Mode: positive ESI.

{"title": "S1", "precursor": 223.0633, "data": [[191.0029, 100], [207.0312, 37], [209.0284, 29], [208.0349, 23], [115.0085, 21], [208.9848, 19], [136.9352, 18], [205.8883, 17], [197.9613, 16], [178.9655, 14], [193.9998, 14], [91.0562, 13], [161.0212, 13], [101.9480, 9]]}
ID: Best ion formula, uncertain: C9H19S3+. A better scan would help confirm this. Some main peaks are unassigned, so the spectrum may be mixed. Observed at 4.5 min.

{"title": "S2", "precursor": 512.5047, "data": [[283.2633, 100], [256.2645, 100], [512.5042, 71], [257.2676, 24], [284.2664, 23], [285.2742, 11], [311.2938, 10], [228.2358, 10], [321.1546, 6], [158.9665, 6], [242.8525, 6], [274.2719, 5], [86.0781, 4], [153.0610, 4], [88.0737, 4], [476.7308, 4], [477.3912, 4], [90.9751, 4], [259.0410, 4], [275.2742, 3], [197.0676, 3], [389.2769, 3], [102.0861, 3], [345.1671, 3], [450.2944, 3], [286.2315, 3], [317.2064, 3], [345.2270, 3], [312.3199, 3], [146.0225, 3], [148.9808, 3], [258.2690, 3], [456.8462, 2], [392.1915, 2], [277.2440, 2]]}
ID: The ion is C32H66NO3+. A better scan would help confirm this. Observed at 6.7 min.
Annotated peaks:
512.5042 C32H66NO3+ precursor
311.2938 C20H39O2+
283.2633 C18H35O2+
256.2645 C16H34NO+

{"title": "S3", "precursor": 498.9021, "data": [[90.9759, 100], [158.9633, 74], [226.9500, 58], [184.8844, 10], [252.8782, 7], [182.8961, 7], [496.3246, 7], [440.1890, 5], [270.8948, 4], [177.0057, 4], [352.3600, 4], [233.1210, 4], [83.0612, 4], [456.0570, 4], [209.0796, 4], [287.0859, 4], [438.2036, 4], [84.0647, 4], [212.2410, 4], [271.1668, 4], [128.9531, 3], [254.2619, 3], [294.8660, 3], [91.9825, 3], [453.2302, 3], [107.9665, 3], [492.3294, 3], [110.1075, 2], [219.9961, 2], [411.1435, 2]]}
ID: Reads as salt cluster ion (C7H3O10F6Na6+). Observed at 7.0 min.

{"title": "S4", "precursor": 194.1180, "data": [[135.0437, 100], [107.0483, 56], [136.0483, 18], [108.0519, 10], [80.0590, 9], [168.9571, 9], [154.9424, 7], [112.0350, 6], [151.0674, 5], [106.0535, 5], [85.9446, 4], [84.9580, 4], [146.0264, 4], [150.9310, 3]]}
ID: Best ion formula, uncertain: C11H16NO2+. A better scan would help confirm this. Observed at 4.5 min.
Annotated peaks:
135.0437 C8H7O2+ loss of C3H9N
107.0483 C7H7O+ loss of C4H9NO

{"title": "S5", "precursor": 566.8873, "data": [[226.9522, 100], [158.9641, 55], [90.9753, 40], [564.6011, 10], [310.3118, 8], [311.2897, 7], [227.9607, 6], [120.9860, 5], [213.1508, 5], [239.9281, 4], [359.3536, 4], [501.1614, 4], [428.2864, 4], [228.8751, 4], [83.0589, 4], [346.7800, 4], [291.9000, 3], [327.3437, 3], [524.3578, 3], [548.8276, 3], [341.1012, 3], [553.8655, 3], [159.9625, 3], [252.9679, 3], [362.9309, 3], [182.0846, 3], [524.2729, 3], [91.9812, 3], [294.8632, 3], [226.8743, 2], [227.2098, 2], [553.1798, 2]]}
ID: Likely inorganic or metal-containing ion. Observed at 7.0 min.

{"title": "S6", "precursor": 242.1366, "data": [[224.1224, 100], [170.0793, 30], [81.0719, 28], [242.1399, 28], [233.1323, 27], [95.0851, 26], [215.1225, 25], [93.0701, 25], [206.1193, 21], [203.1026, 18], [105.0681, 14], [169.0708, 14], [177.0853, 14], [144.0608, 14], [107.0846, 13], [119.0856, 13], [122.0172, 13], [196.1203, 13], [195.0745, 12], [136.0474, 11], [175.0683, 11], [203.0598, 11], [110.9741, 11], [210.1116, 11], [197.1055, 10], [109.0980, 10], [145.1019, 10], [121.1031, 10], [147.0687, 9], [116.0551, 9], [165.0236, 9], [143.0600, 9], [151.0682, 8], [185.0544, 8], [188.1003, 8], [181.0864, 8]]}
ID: Low-mass fragments fit 107.0846 C8H11+, 95.0851 C7H11+. Observed at 4.9 min.

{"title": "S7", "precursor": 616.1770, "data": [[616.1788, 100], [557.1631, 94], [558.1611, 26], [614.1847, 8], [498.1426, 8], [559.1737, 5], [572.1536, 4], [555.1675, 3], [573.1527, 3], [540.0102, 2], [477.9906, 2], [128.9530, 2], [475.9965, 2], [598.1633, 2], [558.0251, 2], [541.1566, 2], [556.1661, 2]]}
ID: Ranked ion formulas (unconfirmed): C26H32F2N3O10S+ 0.15. Observed at 5.7 min.

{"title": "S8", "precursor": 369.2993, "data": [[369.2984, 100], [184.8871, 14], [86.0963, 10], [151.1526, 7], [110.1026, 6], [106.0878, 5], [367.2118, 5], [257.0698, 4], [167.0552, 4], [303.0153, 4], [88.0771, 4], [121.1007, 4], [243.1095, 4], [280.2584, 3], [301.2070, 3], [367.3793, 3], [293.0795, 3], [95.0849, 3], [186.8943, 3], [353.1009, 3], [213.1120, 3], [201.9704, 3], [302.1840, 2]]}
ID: Low-mass fragments fit 121.1007 C9H13+, 95.0849 C7H11+, 86.0963 C5H12N+. Commonly read as 86.0963 (leucine or isoleucine immonium), though other structures fit. Observed at 7.0 min.

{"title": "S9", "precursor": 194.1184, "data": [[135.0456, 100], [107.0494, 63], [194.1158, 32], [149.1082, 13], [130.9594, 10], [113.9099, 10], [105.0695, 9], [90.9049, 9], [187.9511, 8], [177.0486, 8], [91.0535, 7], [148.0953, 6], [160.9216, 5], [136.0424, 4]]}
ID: The ion is C11H16NO2+. A better scan would help confirm this. Some main peaks are unassigned, so the spectrum may be mixed. Observed at 5.0 min.

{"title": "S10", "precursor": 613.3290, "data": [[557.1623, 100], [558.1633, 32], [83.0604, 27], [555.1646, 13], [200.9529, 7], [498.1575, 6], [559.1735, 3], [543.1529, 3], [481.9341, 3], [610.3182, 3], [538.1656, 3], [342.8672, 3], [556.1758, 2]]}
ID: Best ion formula, uncertain: C34H37N12+. A better scan would help confirm this. Some main peaks are unassigned, so the spectrum may be mixed. Observed at 6.9 min.

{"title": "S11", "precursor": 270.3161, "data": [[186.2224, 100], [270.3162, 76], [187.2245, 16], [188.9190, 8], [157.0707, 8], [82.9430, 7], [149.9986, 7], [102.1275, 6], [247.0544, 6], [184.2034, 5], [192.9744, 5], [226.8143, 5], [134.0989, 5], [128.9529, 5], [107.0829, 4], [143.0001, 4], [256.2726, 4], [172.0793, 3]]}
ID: The ion is C18H40N+. Class: Organonitrogen compounds. A better scan would help confirm this. Observed at 5.2 min.
Annotated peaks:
270.3162 C18H40N+ precursor
186.2224 C12H28N+ loss of C6H12
102.1275 C6H16N+

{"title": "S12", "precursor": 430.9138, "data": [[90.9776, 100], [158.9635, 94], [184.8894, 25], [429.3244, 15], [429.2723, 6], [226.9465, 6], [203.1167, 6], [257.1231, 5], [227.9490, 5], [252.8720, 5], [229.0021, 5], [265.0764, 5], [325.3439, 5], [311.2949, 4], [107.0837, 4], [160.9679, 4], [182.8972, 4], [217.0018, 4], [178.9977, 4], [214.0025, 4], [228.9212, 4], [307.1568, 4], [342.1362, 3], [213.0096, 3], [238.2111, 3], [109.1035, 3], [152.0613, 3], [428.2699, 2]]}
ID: Reads as salt cluster ion (C6H6O12Na7+). Observed at 6.9 min.

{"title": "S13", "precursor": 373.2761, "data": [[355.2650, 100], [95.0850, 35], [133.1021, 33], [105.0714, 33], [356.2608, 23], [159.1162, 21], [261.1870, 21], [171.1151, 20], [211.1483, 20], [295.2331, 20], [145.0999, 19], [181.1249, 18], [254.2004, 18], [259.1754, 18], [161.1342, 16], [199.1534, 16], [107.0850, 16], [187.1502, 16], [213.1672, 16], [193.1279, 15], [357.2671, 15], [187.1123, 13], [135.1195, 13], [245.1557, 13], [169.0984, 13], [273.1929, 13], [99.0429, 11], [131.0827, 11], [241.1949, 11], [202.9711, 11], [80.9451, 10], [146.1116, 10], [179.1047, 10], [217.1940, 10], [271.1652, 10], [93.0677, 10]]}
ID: The ion is C24H37O3+. A better scan would help confirm this. Observed at 5.6 min.

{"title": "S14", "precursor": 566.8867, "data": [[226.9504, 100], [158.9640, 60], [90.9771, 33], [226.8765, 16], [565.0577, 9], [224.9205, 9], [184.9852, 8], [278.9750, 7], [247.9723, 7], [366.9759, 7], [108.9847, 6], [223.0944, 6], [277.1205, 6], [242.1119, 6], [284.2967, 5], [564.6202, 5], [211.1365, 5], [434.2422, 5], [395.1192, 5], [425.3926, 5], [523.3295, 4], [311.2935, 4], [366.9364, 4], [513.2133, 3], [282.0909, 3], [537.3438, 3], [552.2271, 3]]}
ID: Likely inorganic or metal-containing ion. Observed at 6.9 min.

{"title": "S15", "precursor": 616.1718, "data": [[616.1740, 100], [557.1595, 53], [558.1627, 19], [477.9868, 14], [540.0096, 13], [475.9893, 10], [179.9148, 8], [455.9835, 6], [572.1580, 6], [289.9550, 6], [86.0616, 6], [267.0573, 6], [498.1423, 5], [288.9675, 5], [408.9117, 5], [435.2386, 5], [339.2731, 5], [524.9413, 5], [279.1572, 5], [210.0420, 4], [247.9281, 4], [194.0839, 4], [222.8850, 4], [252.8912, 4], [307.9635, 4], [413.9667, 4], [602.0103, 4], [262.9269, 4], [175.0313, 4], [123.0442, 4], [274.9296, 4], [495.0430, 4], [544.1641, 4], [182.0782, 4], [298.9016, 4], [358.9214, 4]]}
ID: Low-mass fragments fit 123.0442 C7H7O2+. Observed at 5.1 min.

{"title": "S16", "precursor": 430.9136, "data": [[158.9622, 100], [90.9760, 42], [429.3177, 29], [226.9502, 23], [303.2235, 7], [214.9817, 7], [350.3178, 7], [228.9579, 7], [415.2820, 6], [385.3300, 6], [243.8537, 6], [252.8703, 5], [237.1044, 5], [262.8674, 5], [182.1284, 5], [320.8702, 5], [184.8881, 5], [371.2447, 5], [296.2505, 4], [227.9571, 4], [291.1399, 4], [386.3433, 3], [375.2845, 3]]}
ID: Likely inorganic or metal-containing ion. Observed at 6.7 min.

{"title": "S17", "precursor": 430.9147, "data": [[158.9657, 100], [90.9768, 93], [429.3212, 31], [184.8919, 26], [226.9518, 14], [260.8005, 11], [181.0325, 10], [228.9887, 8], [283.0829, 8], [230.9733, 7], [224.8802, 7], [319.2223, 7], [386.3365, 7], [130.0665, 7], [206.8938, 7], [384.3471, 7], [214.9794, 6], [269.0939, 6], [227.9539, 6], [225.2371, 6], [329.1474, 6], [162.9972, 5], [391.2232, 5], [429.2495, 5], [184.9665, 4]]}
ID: Likely inorganic or metal-containing ion. Observed at 6.7 min.

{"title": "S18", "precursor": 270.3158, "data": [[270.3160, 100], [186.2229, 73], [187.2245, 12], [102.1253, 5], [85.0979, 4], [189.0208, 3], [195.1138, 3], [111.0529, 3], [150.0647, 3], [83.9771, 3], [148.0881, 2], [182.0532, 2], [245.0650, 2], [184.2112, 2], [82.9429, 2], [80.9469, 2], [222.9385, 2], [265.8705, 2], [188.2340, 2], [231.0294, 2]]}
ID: The ion is C18H40N+. A better scan would help confirm this. Observed at 5.2 min.

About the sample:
Source: Bacteroides dorei
Acquired on: maXis
This injection: extract: methanol; strain: Bacteroides dorei CL03T12C01; method: polar C18 reverse phase, positive ESI, maXis Q-ToF; material: bacterial culture; time: 72 h anaerobic incubation; medium: reinforced clostridial medium with bile salts
Project: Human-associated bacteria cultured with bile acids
